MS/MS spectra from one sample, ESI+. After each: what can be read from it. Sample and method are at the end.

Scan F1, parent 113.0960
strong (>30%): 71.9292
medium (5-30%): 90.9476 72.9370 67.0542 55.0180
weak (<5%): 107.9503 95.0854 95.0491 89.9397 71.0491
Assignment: Likely formula C7H12O ([M+H]+, ion C7H13O+). Much of the strong signal is not assigned to this ion. Retention 4.7 min.

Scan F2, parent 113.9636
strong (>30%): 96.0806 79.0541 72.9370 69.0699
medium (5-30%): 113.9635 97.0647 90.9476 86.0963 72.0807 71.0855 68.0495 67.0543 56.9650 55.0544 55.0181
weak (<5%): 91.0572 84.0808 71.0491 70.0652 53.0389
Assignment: Reads as iron adduct ion (FeC2H4NO+). Retention 4.7 min.

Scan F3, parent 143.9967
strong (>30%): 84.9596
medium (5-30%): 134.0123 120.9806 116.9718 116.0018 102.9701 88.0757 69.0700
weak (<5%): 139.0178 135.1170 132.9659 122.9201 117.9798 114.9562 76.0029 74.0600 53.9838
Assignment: Reads as inorganic or metal-containing ion. Retention 4.7 min.

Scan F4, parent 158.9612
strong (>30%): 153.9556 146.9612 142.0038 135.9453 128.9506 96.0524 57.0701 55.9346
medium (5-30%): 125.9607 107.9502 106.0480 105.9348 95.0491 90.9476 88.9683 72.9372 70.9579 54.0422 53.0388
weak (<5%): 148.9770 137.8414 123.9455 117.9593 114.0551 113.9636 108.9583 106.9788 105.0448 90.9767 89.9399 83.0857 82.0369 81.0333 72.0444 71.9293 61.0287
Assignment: Reads as inorganic or metal-containing ion. Retention 4.7 min.

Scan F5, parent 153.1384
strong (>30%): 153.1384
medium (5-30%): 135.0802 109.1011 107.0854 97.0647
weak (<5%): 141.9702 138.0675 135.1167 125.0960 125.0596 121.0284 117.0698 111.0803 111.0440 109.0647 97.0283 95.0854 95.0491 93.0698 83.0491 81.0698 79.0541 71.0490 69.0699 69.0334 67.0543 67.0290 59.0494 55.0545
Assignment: Tentative composition C9H17N2+. Retention 4.7 min.

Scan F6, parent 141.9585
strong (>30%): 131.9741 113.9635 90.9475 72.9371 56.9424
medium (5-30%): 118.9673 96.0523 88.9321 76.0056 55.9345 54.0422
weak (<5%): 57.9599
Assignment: Reads as inorganic or metal-containing ion. Retention 4.8 min.

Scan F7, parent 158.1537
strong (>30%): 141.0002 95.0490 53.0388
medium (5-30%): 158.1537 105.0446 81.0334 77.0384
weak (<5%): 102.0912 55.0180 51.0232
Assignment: Tentative composition C9H20NO+. Much of the strong signal is not assigned to this ion. Retention 4.8 min.

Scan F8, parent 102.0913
strong (>30%): 102.0912 [C5H12NO+ precursor] 97.0075 74.0599 [C3H8NO+ (C2H4 lost)]
medium (5-30%): 78.9969 74.0963 [C4H12N+ (CO lost)] 71.9518 58.0653 [C3H8N+ (C2H4O lost)] 57.0700 [C4H9+ (CH3NO lost)] 56.0497 [C3H6N+ (C2H6O lost)]
weak (<5%): 85.0648 [C5H9O+ (NH3 lost)] 85.0281 84.0888 84.0807 [C5H10N+ (H2O lost)] 83.0609 72.0807 [C4H10N+ (CH2O lost)] 62.0937 60.9865 60.9384 59.9304 56.9650 56.0578 51.0025
Assignment: The ion is C5H12NO+. May be an in-source fragment. Retention 4.8 min.

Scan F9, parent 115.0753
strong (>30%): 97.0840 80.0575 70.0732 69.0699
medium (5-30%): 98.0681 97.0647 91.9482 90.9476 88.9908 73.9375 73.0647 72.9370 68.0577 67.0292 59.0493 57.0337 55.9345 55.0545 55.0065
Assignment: Likely formula C6H10O2 ([M+H]+, ion C6H11O2+). Retention 4.8 min.

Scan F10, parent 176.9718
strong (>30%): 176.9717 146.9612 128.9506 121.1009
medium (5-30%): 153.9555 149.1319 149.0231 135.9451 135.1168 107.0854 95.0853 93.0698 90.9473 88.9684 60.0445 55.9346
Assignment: Reads as inorganic or metal-containing ion. Retention 4.8 min.

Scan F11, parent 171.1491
strong (>30%): 171.1490 [C9H19N2O+ precursor] 89.0708 [C3H9N2O+ (C6H10 lost)] 72.0444 [C3H6NO+ (C6H13N lost)]
medium (5-30%): 153.1275 153.0914 147.9691 125.0962 [C8H13O+ (CH6N2 lost)] 107.0858 [C8H11+ (CH8N2O lost)] 95.0854 [C7H11+ (C2H8N2O lost)] 93.0699 [C7H9+ (C2H10N2O lost)] 83.0855 [C6H11+ (C3H8N2O lost)] 71.0492 [C4H7O+] 69.0700 [C5H9+] 57.0702 [C4H9+] 55.0545 [C4H7+]
weak (<5%): 165.9791 125.1320 111.0804 [C7H11O+ (C2H8N2 lost)] 85.0647 81.0701 [C6H9+ (C3H10N2O lost)] 71.9184 61.9915 57.0337 [C3H5O+]
Assignment: Likely formula C9H18N2O ([M+H]+, ion C9H19N2O+). Retention 4.8 min.
Possible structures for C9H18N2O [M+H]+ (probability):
0.23 3-Cyclohexyl-1,1-dimethylurea, CN(C)C(=O)NC1CCCCC1
0.77 other

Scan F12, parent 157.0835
strong (>30%): 157.0834 [C6H14NaO3+ precursor] 111.1167 97.1011 69.0699 [C5H9+ (CH5NaO3 lost)] 59.0493 [C3H7O+ (C3H7NaO2 lost)] 57.0701 [C4H9+]
medium (5-30%): 144.9658 139.1116 139.0750 133.9745 133.9498 126.9553 121.1009 115.9639 115.0752 [C6H11O2+ (H3NaO lost)] 111.0803 101.0963 101.0596 [C5H9O2+ (CH5NaO lost)] 97.0646 [C6H9O+ (H5NaO2 lost)] 95.0853 93.0698 87.0440 [C4H7O2+ (C2H7NaO lost)] 85.0646 [C5H9O+ (CH5NaO2 lost)] 83.0854 [C6H11+ (H3NaO3 lost)] 83.0490 [C5H7O+ (CH7NaO2 lost)] 81.0699 [C6H9+ (H5NaO3 lost)] 79.0542 [C6H7+ (H7NaO3 lost)] 71.0855 [C5H11+ (CH3NaO3 lost)] 71.0491 [C4H7O+ (C2H7NaO2 lost)] 55.0544 [C4H7+] 53.9393
weak (<5%): 120.8740 87.0803 [C5H11O+ (CH3NaO2 lost)] 74.9376 72.0708 69.0334 [C4H5O+ (C2H9NaO2 lost)]
Assignment: Tentative composition C6H14NaO3+. This spectrum alone may not be enough to confirm it. Retention 4.8 min.

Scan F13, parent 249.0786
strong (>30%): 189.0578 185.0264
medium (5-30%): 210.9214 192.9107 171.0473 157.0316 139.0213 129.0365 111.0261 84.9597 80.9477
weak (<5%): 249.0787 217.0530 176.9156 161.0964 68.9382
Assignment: Mass differences fit C2H4O2 to 189.0578. Formula candidates: C10H17O5S+, score 0.67. If right, neutral C10H16O5S, [M+H]+. Assuming C10H17O5S+: main product ions: 217.0530 C9H13O4S+, 189.0578 C8H13O3S+, 185.0264 C8H9O3S+, 171.0473 C8H11O2S+, 157.0316 C7H9O2S+, 139.0213 C7H7OS+, 129.0365 C6H9OS+, 111.0261 C6H7S+. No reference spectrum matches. Retention 4.8 min.

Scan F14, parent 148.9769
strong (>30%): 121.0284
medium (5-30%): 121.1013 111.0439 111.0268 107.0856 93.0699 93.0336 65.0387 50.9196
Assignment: Formula: undetermined. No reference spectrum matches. Retention 4.9 min.

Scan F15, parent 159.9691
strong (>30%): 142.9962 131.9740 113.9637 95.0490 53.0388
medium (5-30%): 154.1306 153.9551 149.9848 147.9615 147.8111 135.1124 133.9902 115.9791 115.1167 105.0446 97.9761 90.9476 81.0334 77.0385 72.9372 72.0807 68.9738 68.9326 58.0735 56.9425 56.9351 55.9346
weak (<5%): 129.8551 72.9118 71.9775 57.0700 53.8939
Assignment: Mass differences fit CO to 131.9740, CO2 to 115.9791, CH2O2 to 113.9637. Formula: undetermined. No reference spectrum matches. Retention 4.9 min.

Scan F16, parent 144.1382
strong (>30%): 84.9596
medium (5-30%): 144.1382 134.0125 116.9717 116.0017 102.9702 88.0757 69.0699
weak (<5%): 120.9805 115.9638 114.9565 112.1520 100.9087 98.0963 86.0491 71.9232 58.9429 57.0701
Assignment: Tentative composition C8H18NO+. Much of the strong signal is not assigned to this ion. Retention 4.9 min.

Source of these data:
Species: Bacteroides thetaiotaomicron
Treatment: alkyne palmitic acid
Method: positive mode, data-dependent MS2
Genotype: wild type
Strain: VPI-5482
Project: Labeled B. thetaiotaomicron sphingolipids and host systems
Repository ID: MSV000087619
